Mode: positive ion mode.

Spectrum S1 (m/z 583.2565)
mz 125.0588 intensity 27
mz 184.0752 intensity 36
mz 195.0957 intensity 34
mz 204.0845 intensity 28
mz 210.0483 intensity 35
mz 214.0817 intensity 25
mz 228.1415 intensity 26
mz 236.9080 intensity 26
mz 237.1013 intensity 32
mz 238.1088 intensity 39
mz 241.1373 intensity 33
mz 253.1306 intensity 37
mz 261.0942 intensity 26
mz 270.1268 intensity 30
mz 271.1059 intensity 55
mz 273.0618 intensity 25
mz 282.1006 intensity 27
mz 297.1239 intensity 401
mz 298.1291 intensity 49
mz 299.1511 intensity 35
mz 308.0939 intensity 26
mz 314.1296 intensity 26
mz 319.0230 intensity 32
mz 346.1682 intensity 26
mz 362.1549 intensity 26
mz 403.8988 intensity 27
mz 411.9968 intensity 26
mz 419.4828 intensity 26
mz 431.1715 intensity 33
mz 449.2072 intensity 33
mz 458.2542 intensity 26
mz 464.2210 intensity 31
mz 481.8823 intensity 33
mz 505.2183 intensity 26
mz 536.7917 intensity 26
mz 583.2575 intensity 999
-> Likely formula C33H34N4O6 ([M+H]+, ion C33H35N4O6+). (p = 0.84). Observed at 418 s.
Annotated peaks: 583.2575: C33H35N4O6+ precursor; 449.2072: C26H29N2O5+ (C7H6N2O lost); 431.1715: C24H23N4O4+ (C9H12O2 lost); 362.1549: C26H20NO+; 314.1296: C20H16N3O+; 308.0939: C18H14NO4+; 299.1511: C16H19N4O2+; 297.1239: C17H17N2O3+; 273.0618: C12H9N4O4+; 271.1059: C12H17NO6+•; 253.1306: C11H17N4O3+; 238.1088: C12H16NO4+

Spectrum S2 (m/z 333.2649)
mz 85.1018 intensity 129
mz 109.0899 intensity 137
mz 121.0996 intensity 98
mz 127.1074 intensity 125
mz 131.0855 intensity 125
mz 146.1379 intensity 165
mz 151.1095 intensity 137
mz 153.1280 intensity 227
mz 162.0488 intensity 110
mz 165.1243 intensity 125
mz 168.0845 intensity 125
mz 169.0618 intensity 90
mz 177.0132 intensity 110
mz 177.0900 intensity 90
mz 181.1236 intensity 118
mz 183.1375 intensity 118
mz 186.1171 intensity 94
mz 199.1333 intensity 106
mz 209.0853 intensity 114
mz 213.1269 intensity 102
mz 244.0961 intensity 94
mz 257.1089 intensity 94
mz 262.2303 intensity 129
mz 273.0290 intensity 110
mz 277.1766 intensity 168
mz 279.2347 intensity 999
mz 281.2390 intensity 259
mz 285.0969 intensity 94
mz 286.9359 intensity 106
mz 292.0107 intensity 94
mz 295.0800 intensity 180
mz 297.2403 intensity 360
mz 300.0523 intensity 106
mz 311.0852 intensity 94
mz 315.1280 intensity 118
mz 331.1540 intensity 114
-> Losses from the precursor: 3 H2O to 279.2347. Observed at 418 s.

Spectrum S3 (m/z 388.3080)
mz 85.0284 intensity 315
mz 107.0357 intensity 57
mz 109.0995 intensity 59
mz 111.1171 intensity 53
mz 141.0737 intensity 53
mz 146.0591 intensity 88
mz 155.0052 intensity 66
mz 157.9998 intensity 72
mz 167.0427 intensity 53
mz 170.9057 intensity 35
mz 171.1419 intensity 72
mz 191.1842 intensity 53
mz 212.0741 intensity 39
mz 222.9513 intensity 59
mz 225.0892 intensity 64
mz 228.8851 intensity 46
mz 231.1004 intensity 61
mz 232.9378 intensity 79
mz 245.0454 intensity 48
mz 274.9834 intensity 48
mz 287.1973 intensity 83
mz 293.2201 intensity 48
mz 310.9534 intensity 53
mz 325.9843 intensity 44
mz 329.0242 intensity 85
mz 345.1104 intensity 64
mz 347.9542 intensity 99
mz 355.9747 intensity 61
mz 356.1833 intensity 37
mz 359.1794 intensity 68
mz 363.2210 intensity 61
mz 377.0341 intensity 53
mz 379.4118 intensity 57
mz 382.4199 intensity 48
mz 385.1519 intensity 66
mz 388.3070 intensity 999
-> No confident match or formula. Observed at 431 s.

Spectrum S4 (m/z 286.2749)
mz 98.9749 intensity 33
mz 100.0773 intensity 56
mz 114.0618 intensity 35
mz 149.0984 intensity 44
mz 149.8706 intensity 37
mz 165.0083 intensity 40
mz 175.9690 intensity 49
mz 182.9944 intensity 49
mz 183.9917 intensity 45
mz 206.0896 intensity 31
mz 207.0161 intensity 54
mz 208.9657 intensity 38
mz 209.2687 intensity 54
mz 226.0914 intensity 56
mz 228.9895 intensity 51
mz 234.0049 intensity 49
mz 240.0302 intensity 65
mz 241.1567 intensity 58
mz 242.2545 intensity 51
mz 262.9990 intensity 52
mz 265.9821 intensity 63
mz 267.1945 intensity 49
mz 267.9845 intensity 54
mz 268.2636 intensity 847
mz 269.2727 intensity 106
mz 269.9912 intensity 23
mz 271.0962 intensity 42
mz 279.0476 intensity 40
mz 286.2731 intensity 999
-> Formula candidates: C17H36NO2+, score 0.47. Observed at 443 s.

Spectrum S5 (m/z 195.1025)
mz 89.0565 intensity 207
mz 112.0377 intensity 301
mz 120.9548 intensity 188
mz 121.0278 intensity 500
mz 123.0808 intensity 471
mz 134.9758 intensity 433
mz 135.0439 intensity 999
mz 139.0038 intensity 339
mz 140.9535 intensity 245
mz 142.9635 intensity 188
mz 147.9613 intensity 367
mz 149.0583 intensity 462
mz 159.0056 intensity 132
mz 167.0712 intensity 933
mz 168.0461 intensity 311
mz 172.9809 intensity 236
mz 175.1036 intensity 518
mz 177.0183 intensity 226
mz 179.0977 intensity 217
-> Losses from the precursor: C2H4 to 167.0712. Observed at 448 s.

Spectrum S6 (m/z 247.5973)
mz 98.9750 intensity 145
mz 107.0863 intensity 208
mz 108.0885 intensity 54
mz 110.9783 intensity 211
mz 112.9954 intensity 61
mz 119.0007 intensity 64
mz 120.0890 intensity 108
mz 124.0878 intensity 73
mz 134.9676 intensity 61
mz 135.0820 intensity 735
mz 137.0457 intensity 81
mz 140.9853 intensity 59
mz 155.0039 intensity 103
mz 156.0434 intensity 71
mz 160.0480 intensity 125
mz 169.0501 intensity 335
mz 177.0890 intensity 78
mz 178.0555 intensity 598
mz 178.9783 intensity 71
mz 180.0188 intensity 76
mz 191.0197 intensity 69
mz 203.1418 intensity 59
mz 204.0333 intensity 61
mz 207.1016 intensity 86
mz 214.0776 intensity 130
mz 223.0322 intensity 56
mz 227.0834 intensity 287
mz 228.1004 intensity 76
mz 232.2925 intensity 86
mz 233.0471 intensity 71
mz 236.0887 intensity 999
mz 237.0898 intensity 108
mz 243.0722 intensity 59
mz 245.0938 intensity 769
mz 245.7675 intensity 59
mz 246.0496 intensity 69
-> No annotation. Observed at 453 s.

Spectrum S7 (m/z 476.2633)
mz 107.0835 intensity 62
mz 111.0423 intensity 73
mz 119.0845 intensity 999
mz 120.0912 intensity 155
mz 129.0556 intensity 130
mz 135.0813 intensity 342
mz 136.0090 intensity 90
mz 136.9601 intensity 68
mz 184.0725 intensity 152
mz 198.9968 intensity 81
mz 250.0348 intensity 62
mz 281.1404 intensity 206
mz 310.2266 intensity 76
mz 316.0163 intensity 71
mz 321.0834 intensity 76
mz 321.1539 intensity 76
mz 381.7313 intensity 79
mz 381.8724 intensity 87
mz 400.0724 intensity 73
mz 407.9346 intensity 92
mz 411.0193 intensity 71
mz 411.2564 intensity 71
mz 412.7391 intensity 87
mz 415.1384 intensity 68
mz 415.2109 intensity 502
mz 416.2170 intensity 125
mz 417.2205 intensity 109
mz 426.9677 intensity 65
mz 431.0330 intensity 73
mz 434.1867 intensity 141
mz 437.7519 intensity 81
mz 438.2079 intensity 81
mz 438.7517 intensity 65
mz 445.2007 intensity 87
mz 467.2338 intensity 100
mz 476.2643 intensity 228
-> Unassigned. Observed at 454 s.

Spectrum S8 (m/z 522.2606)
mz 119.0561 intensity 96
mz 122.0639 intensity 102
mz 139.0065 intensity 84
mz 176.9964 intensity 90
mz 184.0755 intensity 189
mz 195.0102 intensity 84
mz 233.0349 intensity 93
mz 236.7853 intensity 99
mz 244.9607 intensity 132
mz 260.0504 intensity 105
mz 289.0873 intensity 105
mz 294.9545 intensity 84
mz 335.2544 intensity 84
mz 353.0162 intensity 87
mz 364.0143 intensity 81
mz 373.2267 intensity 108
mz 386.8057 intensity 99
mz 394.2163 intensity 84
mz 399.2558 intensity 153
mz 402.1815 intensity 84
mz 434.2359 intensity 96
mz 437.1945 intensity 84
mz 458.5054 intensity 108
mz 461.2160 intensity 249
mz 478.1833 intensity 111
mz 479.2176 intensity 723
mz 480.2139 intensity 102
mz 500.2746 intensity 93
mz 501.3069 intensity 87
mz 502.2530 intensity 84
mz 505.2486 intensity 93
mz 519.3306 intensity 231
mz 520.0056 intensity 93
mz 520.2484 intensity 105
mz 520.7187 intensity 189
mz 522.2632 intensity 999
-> Ion formula probably C25H42NNaO7P+. Another ion of the same compound would help confirm this. Observed at 470 s.

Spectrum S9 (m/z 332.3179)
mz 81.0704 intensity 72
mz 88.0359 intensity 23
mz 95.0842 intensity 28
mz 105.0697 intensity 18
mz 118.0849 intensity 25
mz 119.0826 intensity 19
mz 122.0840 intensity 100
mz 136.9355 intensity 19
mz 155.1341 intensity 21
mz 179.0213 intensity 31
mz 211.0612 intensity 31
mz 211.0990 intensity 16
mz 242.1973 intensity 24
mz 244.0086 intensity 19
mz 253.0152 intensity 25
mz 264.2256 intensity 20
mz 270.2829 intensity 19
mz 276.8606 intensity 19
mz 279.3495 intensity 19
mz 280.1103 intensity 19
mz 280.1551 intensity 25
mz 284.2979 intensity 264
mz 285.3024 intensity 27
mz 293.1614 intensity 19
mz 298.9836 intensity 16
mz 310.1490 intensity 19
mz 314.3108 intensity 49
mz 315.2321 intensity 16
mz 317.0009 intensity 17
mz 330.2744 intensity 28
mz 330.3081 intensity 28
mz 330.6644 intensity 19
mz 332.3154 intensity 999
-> Unassigned. Observed at 485 s.

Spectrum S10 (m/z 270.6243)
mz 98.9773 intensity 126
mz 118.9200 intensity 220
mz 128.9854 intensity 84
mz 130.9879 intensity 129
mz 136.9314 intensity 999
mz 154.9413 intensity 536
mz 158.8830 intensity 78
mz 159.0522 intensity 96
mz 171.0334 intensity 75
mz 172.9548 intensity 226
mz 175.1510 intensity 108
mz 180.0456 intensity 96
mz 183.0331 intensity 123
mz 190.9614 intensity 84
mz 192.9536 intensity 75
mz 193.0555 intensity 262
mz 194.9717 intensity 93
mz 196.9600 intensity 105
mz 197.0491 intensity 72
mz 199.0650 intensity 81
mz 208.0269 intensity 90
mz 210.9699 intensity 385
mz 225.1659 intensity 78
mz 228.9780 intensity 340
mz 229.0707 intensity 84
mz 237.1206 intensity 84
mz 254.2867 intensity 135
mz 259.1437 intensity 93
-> Likely inorganic or metal-containing ion. This scan alone may not settle the call. (p = 0.78). Observed at 486 s.

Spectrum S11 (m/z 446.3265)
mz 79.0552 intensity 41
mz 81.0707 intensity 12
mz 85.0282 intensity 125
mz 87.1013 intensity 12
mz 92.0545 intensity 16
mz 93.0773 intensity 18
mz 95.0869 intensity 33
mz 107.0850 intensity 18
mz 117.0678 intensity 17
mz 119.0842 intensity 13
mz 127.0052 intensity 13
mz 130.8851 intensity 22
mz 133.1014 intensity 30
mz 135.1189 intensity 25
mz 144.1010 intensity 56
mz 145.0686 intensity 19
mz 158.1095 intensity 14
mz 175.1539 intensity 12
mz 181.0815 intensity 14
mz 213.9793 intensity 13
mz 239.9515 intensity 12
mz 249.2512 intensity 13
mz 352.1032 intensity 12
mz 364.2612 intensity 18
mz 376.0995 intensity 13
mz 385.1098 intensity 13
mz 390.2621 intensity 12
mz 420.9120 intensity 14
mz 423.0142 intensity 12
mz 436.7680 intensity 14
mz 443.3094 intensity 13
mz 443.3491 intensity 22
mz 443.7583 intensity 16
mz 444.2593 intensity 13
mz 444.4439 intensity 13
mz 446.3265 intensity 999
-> Ion formula C27H44NO4+; adduct and structure open. Observed at 488 s.

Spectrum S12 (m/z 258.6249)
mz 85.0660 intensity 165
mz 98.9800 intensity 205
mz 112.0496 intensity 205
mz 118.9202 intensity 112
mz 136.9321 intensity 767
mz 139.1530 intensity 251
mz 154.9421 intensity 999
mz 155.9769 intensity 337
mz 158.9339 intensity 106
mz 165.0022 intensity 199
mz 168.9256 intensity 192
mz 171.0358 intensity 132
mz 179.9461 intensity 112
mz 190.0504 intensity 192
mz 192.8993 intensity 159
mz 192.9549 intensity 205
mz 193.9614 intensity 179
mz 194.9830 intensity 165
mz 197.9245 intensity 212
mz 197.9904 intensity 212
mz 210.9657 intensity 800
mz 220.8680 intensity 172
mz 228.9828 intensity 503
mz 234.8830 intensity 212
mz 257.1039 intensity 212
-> Likely inorganic or metal-containing ion. (p = 0.65). Observed at 490 s.

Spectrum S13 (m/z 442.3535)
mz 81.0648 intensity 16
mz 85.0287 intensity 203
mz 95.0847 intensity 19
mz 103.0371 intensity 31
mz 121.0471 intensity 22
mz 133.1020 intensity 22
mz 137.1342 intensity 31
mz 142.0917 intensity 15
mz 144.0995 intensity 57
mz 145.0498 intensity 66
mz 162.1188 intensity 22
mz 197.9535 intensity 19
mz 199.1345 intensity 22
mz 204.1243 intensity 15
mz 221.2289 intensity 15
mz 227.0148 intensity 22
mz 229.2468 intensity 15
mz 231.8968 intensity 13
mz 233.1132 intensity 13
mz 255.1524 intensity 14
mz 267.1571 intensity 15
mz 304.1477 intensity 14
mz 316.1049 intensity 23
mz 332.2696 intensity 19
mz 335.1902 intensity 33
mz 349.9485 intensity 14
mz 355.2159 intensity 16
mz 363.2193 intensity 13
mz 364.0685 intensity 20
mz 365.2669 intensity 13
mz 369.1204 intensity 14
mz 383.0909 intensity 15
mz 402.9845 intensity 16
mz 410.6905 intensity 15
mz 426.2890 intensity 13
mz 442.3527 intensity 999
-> Ion formula probably C25H48NO5+. (p = 0.77). Observed at 493 s.
Annotated peaks: 442.3527: C25H48NO5+ precursor; 204.1243: C9H18NO4+; 199.1345: C11H19O3+; 145.0498: C6H9O4+; 133.1020: C10H13+; 85.0287: C4H5O2+

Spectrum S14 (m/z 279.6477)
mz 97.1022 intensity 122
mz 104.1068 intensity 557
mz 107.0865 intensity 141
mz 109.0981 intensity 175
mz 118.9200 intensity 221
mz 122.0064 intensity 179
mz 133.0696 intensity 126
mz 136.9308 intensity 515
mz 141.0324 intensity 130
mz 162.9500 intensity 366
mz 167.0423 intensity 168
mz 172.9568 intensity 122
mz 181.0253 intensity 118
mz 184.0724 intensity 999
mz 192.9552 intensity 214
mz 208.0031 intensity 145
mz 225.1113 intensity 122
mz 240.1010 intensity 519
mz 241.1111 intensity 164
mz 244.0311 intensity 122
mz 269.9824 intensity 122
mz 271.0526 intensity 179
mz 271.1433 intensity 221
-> Unassigned. Observed at 494 s.

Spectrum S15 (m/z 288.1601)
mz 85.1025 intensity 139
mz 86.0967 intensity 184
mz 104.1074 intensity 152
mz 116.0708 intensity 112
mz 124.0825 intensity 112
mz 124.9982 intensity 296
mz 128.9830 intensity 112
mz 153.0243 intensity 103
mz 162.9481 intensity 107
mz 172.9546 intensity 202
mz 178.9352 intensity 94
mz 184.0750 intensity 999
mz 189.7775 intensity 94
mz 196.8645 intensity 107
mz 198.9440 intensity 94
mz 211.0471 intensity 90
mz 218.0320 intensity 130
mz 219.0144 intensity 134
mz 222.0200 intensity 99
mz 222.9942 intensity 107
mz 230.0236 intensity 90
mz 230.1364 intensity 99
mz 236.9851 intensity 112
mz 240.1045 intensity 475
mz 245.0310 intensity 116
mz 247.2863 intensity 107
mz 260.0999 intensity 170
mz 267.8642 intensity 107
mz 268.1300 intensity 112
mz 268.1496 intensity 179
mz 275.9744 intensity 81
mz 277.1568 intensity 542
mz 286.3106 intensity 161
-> No annotation. Observed at 500 s.

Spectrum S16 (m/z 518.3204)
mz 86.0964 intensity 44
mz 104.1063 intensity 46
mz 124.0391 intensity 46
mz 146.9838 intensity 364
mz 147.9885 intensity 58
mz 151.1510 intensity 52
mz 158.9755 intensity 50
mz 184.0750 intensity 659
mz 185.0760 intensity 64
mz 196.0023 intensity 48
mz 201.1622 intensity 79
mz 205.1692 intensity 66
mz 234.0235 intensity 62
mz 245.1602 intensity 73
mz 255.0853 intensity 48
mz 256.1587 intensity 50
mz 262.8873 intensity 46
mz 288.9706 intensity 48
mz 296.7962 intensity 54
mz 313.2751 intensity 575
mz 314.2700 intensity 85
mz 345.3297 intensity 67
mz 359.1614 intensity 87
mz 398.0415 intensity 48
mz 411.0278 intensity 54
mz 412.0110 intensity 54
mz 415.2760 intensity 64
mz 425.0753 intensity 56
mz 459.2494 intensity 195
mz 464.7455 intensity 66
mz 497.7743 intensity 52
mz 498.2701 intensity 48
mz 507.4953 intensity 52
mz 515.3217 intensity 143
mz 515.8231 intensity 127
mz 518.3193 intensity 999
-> Losses from the precursor: C3H9N to 459.2494. Observed at 501 s.

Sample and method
Species: Mus musculus
Mass spectrometer: Bruker impact HD (Q-TOF)
Study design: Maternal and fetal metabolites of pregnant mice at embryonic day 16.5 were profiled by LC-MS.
Time: embryonic day 16.5
Data set: Maternal and fetal metabolites GF/SPF E16.5 (mouse)
Repository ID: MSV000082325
